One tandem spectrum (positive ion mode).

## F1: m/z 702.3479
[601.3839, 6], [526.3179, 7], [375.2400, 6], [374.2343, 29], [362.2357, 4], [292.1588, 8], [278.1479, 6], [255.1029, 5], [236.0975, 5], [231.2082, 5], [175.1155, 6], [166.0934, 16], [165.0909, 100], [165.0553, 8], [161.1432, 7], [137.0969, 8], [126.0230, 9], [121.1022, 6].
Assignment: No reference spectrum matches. No formula scored well. Fragments with one fitting formula: 137.0969 C9H13O+, 121.1022 C9H13+. Observed at 163 s.

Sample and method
Sample origin: Mus musculus
Mass spectrometer: impact
Genotype: ApoE knockout
Material: feces
Dataset: ApoE-Knockout Mice Hypoxia Antibiotics
